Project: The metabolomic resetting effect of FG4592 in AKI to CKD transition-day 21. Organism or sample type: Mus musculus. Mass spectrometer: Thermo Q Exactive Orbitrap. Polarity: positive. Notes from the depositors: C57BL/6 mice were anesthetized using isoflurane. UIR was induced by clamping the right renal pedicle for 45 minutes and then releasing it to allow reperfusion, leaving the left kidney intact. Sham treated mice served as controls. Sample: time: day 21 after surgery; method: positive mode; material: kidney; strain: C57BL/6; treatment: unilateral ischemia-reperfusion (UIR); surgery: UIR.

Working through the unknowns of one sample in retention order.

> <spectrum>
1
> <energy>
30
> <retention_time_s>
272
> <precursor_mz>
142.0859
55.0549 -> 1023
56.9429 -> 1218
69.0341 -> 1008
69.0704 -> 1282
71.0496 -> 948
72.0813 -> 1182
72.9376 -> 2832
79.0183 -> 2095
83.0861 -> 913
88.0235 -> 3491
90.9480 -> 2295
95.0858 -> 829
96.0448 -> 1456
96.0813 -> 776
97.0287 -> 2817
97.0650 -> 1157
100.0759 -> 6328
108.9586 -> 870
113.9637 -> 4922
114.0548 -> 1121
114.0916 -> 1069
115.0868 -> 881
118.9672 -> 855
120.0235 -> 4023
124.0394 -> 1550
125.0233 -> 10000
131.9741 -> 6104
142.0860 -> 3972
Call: The ion is C7H12NO2+. Much of the strong signal is not assigned to this ion. The spectrum may be mixed.

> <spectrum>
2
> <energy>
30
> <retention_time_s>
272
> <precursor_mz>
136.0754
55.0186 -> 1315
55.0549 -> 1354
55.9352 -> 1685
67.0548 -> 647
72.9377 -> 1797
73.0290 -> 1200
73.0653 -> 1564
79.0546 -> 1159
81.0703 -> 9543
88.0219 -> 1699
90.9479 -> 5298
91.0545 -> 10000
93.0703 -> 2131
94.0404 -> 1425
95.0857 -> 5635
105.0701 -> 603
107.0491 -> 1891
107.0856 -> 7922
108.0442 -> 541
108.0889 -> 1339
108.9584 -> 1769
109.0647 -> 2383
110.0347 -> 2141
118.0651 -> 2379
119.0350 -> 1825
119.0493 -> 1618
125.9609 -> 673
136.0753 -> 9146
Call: Tentative composition C8H10NO+. The spectrum may be mixed.

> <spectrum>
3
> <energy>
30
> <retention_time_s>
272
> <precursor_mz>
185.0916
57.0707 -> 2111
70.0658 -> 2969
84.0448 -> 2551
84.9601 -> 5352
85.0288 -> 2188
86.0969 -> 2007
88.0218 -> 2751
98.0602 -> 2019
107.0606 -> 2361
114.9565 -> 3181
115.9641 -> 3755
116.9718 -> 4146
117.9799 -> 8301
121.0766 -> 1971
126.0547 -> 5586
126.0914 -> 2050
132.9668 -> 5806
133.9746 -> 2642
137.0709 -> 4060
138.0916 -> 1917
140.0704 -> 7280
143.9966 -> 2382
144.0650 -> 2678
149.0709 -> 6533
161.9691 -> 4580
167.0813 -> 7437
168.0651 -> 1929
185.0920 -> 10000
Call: Tentative composition C8H13N2O3+. Estimated probability 0.77. The spectrum may be mixed.
Peaks:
57.0707 C4H9+
70.0658 C4H8N+
84.0448 C4H6NO+
85.0288 C4H5O2+
86.0969 C5H12N+ (loss of C3HNO3)
98.0602 C5H8NO+ (loss of C3H5NO2)
107.0606 C6H7N2+ (loss of C2H6O3)
121.0766 C7H9N2+ (loss of CH2O2 + H2O)
126.0547 C6H8NO2+ (loss of C2H5NO)
126.0914 C7H12NO+ (loss of CHNO2)
137.0709 C7H9N2O+ (loss of CH4O2)
140.0704 C7H10NO2+ (loss of CH3NO)
144.0650 C6H10NO3+ (loss of C2H3N)
149.0709 C8H9N2O+ (loss of 2 H2O)
167.0813 C8H11N2O2+ (loss of H2O)
168.0651 C8H10NO3+ (loss of NH3)
185.0920 precursor

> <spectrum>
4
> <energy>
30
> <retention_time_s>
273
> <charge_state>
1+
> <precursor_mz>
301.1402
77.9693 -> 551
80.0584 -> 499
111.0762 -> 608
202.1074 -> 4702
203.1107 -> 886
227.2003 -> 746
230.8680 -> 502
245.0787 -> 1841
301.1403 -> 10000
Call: Tentative composition C16H22NaO4+. This scan alone may not settle the call.

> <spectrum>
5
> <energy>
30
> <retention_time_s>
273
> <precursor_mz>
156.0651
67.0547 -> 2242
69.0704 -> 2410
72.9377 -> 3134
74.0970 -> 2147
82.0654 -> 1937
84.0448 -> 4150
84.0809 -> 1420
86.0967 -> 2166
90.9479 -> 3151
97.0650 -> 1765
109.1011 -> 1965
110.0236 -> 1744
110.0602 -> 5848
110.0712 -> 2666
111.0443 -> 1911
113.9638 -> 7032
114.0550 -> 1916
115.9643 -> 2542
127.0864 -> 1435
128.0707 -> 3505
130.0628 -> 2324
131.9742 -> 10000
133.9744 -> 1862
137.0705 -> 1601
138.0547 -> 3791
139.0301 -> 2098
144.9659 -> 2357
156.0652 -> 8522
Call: The ion is C7H10NO3+. May be an in-source fragment. The spectrum may be mixed.

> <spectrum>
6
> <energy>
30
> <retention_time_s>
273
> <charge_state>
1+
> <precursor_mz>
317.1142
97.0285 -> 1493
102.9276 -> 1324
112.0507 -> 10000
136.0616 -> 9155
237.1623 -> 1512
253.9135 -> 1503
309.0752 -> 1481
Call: The ion is C16H22KO4+. Another ion of the same compound would help confirm this. Much of the strong signal is not assigned to this ion.

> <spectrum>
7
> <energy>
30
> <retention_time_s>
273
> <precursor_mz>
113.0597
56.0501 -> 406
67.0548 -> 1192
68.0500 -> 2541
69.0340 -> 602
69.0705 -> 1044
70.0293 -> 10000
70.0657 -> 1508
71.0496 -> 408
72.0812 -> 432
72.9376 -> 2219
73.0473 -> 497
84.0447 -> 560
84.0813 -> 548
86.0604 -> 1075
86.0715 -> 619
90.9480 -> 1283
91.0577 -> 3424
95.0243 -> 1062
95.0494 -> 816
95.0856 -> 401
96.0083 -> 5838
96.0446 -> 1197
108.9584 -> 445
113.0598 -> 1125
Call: Fragments with one fitting formula: 95.0494 C6H7O+, 84.0447 C4H6NO+, 70.0293 C3H4NO+, 69.0705 C5H9+, 69.0340 C4H5O+, 68.0500 C4H6N+, 67.0548 C5H7+. The spectrum may be mixed.

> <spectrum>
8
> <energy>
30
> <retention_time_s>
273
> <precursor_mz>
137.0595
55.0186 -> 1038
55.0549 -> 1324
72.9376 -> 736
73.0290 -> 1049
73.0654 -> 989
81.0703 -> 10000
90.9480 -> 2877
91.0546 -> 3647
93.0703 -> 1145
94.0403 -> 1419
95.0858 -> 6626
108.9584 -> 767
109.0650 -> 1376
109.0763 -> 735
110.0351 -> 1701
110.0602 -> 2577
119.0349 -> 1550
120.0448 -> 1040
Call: C8H9O2+; most likely C8H8O2 as [M+H]+. No structure assigned. Estimated probability 0.80. The spectrum may be mixed.
Peaks:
55.0186 C3H3O+ (loss of C5H6O)
55.0549 C4H7+ (loss of C4H2O2)
73.0290 C3H5O2+ (loss of C5H4)
81.0703 C6H9+ (loss of C2O2)
91.0546 C7H7+ (loss of CH2O2)
93.0703 C7H9+ (loss of CO2)
109.0650 C7H9O+ (loss of CO)
Possible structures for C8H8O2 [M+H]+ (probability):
Phenylacetic acid, O=C(O)Cc1ccccc1, p=0.36
none of these, p=0.64

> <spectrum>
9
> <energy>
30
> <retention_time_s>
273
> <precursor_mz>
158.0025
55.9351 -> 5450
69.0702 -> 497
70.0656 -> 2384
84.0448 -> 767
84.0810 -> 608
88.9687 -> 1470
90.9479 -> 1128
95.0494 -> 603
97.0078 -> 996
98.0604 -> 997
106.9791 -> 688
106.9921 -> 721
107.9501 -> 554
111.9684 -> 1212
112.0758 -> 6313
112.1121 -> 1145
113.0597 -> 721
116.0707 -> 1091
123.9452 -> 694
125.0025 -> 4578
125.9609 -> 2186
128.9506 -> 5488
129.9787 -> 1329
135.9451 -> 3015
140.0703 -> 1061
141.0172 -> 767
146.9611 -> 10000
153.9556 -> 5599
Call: Reads as iron adduct ion (FeC5H10O2+). Estimated probability 0.97. The spectrum may be mixed.

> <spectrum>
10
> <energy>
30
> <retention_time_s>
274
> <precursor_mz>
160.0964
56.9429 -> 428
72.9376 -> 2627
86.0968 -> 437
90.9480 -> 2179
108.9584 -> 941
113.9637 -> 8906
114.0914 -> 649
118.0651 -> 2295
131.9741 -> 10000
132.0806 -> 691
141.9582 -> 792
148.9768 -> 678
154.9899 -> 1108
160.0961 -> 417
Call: Tentative composition C7H14NO3+. Much of the strong signal is not assigned to this ion. The spectrum may be mixed.

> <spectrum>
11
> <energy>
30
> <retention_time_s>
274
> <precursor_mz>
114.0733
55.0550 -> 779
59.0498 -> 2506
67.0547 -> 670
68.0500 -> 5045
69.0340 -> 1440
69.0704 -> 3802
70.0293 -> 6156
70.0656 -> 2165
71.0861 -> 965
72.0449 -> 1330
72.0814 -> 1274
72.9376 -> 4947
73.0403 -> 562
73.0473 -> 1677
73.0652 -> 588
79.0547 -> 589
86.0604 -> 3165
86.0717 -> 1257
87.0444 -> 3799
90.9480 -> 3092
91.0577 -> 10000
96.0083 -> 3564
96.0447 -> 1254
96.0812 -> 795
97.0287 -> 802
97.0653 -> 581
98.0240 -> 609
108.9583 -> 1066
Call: Not annotated. The spectrum may be mixed.

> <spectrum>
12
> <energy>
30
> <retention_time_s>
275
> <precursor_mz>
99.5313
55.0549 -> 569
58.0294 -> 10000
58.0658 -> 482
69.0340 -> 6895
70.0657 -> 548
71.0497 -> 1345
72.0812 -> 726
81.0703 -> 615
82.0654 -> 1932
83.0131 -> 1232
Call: Unknown. The spectrum may be mixed.

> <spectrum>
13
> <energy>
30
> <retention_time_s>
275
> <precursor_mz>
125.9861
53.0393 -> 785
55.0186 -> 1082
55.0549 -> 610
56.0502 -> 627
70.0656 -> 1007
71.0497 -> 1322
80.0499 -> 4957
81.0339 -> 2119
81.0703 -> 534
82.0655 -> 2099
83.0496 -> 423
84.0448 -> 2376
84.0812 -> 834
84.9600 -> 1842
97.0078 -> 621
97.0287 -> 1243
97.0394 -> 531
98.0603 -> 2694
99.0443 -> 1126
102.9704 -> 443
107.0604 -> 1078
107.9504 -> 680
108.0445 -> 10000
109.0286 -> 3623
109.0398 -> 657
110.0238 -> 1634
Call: Unassigned. The spectrum may be mixed.

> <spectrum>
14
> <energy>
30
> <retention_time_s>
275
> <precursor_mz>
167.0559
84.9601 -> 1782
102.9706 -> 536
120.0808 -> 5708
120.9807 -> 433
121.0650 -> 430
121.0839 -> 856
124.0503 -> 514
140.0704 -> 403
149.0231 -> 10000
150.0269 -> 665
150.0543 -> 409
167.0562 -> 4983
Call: C6H7N4O2+; most likely C6H6N4O2 as [M+H]+. No structure assigned. Estimated probability 0.75. The spectrum may be mixed.
Peaks:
124.0503 C5H6N3O+ (loss of HNCO)
167.0562 precursor
Possible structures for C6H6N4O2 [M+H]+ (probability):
9-Methylxanthine, Cn1cnc2c(=O)[nH]c(=O)[nH]c21, p=0.05
3-Methylxanthine, Cn1c(=O)[nH]c(=O)c2[nH]cnc21, p=0.05
7-methylxanthine, Cn1cnc2nc(O)nc(O)c21, p=0.04
none of these, p=0.86

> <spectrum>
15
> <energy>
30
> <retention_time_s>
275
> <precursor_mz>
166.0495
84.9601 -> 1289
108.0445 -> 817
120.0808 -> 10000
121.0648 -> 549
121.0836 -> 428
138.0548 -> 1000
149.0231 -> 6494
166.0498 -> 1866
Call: Tentative composition C8H8NO3+. The spectrum may be mixed.

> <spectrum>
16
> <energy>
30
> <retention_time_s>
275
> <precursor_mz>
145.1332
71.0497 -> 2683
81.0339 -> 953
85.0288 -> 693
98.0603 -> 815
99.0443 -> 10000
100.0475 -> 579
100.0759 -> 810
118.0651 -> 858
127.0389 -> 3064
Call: The ion is C7H17N2O+. Another ion of the same compound would help confirm this. Much of the strong signal is not assigned to this ion. The spectrum may be mixed.

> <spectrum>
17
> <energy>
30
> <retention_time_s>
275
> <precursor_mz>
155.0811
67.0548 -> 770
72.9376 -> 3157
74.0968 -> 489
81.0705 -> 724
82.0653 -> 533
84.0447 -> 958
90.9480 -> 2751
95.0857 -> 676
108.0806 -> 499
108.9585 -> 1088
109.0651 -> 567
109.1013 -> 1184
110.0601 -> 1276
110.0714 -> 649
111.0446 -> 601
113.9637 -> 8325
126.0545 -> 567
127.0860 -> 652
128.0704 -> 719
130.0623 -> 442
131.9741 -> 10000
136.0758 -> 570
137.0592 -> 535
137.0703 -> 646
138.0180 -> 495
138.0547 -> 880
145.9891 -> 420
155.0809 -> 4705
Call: Tentative composition C7H11N2O2+. Another ion of the same compound would help confirm this. Much of the strong signal is not assigned to this ion. The spectrum may be mixed.

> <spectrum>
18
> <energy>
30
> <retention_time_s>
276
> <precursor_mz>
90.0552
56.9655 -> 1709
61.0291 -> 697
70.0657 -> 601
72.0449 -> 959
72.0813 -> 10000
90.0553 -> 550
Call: The ion is C3H8NO2+. Much of the strong signal is not assigned to this ion. The spectrum may be mixed.

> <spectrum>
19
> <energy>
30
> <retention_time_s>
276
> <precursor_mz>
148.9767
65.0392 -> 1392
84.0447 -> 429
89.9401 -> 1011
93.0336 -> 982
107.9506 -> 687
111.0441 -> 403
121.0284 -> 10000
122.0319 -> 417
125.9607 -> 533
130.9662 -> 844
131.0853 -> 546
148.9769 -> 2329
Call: Not annotated. The spectrum may be mixed.
